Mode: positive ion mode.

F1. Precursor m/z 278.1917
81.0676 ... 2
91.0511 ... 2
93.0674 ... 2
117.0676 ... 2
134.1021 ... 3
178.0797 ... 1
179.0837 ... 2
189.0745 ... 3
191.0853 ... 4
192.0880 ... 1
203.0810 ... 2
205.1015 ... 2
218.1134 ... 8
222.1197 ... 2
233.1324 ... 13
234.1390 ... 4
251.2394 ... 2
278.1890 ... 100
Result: Ion formula C20H24N+; adduct and structure open. RT 246 s.

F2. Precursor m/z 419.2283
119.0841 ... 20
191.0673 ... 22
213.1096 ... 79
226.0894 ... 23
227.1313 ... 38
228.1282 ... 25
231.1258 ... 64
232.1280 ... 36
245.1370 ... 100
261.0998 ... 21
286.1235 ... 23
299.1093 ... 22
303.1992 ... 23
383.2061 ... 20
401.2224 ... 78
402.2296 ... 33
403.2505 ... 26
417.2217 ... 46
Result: Precursor loses 2 H2O to 383.2061. RT 244 s.

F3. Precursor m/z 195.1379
81.0696 ... 10 = C6H9+
91.0583 ... 7
93.0705 ... 17 = C7H9+
95.0848 ... 32 = C7H11+
105.0631 ... 3
107.0864 ... 10 = C8H11+ (C4H8O2 lost)
109.0527 ... 4
111.0800 ... 4 = C7H11O+ (C5H8O lost)
131.0854 ... 24 = C10H11+ (C2H8O2 lost)
134.0999 ... 9
135.1121 ... 6
149.1335 ... 41 = C11H17+ (CH2O2 lost)
159.1161 ... 24 = C12H15+ (2 H2O lost)
160.1172 ... 9
177.0965 ... 7
178.1257 ... 11
195.1396 ... 100 = precursor
Result: C12H19O2+; most likely C12H18O2 as [M+H]+. No structure assigned. RT 249 s.
Possible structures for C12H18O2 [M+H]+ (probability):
CC1CC2CCCC3CC(=O)OC32C1: 0.06
Cnidilide, CCCCC1OC(=O)C2C=CCCC12: 0.06
CC1CCC23OC(=O)CC2CCC3C1: 0.05
8-oxatricyclo[5.3.3.01,7]tridecan-9-one, O=C1CC23CCCCCC2(CCC3)O1: 0.03
none of these: 0.80

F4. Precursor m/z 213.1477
91.0528 ... 26
93.0704 ... 34 = C7H9+
95.0859 ... 14 = C7H11+
99.0854 ... 16
105.0306 ... 15
107.0857 ... 14 = C8H11+
121.0679 ... 14
121.0989 ... 14
131.0860 ... 13 = C10H11+ (C2H10O3 lost)
135.1164 ... 27 = C10H15+ (C2H6O3 lost)
149.1373 ... 38
150.1338 ... 17
154.0716 ... 14
159.1140 ... 16
160.1245 ... 33
195.1374 ... 100 = C12H19O2+ (H2O lost)
196.1445 ... 22
213.1485 ... 67 = precursor
Result: C12H21O3+; most likely C12H20O3 as [M+H]+. No structure assigned. This scan alone may not settle the call. RT 249 s.

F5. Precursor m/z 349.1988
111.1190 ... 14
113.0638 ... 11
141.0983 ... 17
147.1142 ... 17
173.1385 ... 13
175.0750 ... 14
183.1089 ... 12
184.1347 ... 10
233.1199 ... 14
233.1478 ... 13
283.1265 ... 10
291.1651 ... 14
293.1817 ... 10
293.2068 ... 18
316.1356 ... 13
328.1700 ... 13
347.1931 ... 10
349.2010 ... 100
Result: Best ion formula, uncertain: C20H29O5+. This scan alone may not settle the call. Some main peaks are unassigned, so the spectrum may be mixed. RT 246 s.

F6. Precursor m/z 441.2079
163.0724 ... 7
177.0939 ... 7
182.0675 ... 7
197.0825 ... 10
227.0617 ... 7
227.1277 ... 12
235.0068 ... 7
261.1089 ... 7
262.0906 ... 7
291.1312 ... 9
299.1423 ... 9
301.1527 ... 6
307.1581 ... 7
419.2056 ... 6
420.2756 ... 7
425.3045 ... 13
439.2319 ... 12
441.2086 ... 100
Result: Best ion formula, uncertain: C20H34NaO9+. This ion alone may not settle the call. RT 244 s.

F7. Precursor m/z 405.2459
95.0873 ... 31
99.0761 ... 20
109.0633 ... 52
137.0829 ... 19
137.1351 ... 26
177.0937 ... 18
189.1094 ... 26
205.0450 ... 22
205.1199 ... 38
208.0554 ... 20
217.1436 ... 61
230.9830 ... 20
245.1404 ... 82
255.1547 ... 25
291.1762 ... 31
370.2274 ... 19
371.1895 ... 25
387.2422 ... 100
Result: Ion formula C20H37O8+; adduct and structure open. This scan alone may not settle the call. Some main peaks are unassigned, so the spectrum may be mixed. RT 248 s.

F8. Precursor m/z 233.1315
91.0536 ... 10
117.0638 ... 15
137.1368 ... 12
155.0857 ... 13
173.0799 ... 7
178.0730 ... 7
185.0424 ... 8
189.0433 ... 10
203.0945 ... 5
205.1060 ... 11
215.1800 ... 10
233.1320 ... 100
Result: Best ion formula, uncertain: C18H17+. This scan alone may not settle the call. RT 248 s.

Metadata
Organism: Homo sapiens
MS platform: maXis
Preparation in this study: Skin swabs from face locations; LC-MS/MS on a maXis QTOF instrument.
Sample metadata: treatment: Colgate facial cleanser; material: facial skin swab; time: day 1, 24 hours after first use
Dataset: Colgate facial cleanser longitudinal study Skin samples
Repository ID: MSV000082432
